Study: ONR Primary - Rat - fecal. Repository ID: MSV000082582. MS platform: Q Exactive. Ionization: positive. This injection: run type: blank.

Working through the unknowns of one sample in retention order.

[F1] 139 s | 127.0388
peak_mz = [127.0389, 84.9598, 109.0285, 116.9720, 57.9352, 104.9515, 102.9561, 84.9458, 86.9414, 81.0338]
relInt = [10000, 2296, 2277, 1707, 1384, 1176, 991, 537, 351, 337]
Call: The ion is C6H7O3+.

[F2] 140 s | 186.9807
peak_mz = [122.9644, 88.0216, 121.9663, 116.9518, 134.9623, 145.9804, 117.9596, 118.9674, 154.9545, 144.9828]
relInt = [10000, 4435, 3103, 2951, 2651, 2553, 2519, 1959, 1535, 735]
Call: Likely inorganic or metal-containing ion. Estimated probability 0.80.

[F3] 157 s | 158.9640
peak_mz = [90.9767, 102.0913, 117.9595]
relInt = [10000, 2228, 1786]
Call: Likely inorganic or metal-containing ion. Estimated probability 0.80.

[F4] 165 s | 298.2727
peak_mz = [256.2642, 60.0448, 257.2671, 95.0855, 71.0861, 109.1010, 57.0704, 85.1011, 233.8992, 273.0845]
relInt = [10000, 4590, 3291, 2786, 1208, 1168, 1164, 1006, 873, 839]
annotation = ["C16H34NO+ (loss of C2H2O)", "C2H6NO+", "", "C7H11+", "C5H11+", "C8H13+ (loss of C10H23NO2)", "C4H9+", "C6H13+", "", ""]
Call: Tentative composition C18H36NO2+. Estimated probability 0.69.
Ranked candidates for C18H35NO2 [M+H]+: N-acetylhexadecanamide, CCCCCCCCCCCCCCCC(=O)NC(C)=O 17% | not listed 83%

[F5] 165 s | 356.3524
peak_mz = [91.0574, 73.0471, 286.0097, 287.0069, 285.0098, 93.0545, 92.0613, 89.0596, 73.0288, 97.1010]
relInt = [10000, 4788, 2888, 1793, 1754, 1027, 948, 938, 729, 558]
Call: Tentative composition C22H46NO2+. Some main peaks are unassigned, so the spectrum may be mixed.

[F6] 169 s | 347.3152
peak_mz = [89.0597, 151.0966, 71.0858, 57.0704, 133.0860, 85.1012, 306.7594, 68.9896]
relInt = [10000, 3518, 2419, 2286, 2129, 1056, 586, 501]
annotation = ["", "C6H15O4+ (loss of C14H28)", "C5H11+", "C4H9+", "", "C6H13+", "", ""]
Call: [M+H]+ of C20H42O4; a weak lead is 2-[2-(2-tetradecoxyethoxy)ethoxy]ethanol, CCCCCCCCCCCCCCOCCOCCOCCO or something close to it. Likely class: Organooxygen compounds. Estimated probability 0.53.
Ranked candidates for C20H42O4 [M+H]+: 2-[2-(2-tetradecoxyethoxy)ethoxy]ethanol, CCCCCCCCCCCCCCOCCOCCOCCO 41% | not listed 59%

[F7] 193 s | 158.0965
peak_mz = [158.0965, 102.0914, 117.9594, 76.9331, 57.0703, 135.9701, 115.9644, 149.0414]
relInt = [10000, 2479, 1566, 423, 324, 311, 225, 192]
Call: No confident formula. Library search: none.

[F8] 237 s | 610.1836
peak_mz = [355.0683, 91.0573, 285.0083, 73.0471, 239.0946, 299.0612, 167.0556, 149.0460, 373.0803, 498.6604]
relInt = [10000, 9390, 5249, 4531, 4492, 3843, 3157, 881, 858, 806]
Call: Likely siloxane background ion. Estimated probability 0.95.

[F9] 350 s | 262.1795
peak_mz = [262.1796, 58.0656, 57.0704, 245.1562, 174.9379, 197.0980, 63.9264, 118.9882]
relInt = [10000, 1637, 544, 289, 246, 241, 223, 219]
annotation = ["C16H24NO2+ precursor", "C3H8N+", "C4H9+", "", "", "", "", ""]
Call: The ion is C16H24NO2+. This scan alone may not settle the call. Estimated probability 0.94.

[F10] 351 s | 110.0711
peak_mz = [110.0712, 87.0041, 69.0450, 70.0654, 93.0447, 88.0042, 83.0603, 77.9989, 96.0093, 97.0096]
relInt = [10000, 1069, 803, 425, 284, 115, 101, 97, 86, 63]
annotation = ["C5H8N3+ precursor", "", "C3H5N2+ (loss of C2H3N)", "C4H8N+ (loss of CN2)", "C5H5N2+ (loss of NH3)", "", "C4H7N2+ (loss of HCN)", "", "", ""]
Call: The ion is C5H8N3+. Estimated probability 1.00.

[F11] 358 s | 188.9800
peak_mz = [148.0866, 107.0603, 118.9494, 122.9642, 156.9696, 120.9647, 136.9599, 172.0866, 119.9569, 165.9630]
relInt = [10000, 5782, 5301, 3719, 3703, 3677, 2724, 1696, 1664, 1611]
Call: Likely inorganic or metal-containing ion. Estimated probability 0.80.

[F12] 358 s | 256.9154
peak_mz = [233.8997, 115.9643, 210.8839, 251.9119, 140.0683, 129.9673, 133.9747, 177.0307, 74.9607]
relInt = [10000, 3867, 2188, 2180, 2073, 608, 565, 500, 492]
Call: Likely inorganic or metal-containing ion. Estimated probability 0.80.

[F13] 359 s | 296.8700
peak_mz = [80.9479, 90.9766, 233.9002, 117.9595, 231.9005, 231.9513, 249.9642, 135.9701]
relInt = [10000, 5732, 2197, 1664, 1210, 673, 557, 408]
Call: Likely inorganic or metal-containing ion. Estimated probability 0.80.

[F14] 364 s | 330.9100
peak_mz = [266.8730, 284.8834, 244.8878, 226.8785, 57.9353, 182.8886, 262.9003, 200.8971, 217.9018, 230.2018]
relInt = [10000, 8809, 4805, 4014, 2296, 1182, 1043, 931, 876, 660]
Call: Likely inorganic or metal-containing ion. Estimated probability 0.80.

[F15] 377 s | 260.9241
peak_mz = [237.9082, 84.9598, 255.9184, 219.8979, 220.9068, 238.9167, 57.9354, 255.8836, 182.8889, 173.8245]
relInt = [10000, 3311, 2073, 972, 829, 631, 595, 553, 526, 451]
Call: Likely inorganic or metal-containing ion. Estimated probability 0.80.

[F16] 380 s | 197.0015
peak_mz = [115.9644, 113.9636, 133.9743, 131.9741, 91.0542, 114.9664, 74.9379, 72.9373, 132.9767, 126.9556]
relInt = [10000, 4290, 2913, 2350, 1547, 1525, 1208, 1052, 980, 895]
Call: Likely inorganic or metal-containing ion. Estimated probability 0.80.

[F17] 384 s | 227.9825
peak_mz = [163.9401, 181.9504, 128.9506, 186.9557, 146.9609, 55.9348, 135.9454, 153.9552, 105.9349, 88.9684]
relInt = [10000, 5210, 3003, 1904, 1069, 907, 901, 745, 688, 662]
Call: Likely inorganic or metal-containing ion. Estimated probability 0.80.

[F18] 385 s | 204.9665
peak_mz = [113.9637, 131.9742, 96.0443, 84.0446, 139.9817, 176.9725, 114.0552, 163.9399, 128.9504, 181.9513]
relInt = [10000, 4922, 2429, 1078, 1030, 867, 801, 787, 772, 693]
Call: Likely inorganic or metal-containing ion. Estimated probability 0.80.

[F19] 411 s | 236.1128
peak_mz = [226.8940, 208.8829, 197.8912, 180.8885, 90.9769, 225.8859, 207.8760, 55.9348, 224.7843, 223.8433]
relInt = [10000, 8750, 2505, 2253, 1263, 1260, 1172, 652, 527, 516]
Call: Likely inorganic or metal-containing ion. Estimated probability 0.80.

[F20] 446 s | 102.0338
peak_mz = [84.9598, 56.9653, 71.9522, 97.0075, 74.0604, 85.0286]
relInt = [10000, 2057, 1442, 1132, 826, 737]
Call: No confident formula. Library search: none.

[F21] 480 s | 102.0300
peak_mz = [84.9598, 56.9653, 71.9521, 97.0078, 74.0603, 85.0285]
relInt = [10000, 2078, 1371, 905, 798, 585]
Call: No confident formula. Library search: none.

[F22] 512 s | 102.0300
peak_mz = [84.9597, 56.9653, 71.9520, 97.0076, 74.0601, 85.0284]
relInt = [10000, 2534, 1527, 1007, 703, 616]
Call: No confident formula. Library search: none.

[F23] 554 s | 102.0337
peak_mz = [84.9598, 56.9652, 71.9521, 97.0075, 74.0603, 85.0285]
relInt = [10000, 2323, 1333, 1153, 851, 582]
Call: No confident formula. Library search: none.

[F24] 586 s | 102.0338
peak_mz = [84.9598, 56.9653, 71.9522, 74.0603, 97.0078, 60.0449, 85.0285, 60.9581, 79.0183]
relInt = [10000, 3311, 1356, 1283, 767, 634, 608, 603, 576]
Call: No confident formula. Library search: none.

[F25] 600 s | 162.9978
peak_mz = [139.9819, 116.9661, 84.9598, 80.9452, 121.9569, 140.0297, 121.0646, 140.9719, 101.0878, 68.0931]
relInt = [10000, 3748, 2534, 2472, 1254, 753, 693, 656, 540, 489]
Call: Likely inorganic or metal-containing ion. Estimated probability 0.80.

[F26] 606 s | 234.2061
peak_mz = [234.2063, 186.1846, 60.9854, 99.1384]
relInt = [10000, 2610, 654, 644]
annotation = ["C12H28NO3+ precursor", "C11H24NO+ (loss of CH4O2)", "", ""]
Call: Tentative composition C12H28NO3+. Estimated probability 0.89.
Ranked candidates: 12-Hydroxy lauric acid, O=C(O)CCCCCCCCCCCO as [M+NH4]+ 26% | N,N-bis(2-hydroxyethyl)octan-1-amine oxide, CCCCCCCC[N+]([O-])(CCO)CCO as [M+H]+ 5% | not listed 69%

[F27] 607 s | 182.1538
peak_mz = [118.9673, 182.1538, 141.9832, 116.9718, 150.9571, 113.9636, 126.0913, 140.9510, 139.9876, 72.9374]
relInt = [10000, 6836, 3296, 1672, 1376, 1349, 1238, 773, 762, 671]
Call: Likely inorganic or metal-containing ion. Estimated probability 0.80.

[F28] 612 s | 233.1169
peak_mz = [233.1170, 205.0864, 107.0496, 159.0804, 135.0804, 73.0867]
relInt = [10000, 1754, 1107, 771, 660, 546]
annotation = ["C14H17O3+ precursor", "C12H13O3+ (loss of C2H4)", "C7H7O+ (loss of C7H10O2)", "C11H11O+ (loss of C3H6O2)", "C9H11O+ (loss of C5H6O2)", ""]
Call: Ion C14H17O3+, likely [M+H]+ of C14H16O3; structure open. Estimated probability 0.80.
Ranked candidates for C14H16O3 [M+H]+: C=CCc1c(O)c(C(C)=O)cc2c1OCCC2 26% | ethyl 3-methyl-2,5-dihydro-1-benzoxepine-7-carboxylate, CCOC(=O)c1ccc2c(c1)CC=C(C)CO2 4% | not listed 70%

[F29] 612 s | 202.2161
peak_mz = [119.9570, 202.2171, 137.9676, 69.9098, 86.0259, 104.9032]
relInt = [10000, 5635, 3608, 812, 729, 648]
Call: Tentative composition C12H28NO+. Some main peaks are unassigned, so the spectrum may be mixed.

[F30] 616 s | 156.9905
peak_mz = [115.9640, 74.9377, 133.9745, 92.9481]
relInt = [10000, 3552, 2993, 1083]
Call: Likely inorganic or metal-containing ion. Estimated probability 0.80.

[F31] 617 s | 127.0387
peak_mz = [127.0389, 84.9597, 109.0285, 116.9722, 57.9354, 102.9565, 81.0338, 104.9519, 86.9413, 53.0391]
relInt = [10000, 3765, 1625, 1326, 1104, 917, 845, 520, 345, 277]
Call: The ion is C6H7O3+.

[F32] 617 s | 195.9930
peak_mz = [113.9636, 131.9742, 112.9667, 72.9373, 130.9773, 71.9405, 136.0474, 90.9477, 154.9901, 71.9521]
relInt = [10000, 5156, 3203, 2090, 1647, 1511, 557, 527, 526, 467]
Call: Likely inorganic or metal-containing ion. Estimated probability 0.80.

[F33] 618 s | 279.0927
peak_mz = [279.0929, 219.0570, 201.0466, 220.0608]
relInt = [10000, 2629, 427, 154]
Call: Tentative composition C18H16OP+.

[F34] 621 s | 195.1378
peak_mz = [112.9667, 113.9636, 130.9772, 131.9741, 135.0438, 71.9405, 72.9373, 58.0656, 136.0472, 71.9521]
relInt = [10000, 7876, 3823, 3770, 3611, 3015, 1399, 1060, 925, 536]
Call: The ion is C12H19O2+. Possibly formed in the source. Some main peaks are unassigned, so the spectrum may be mixed.
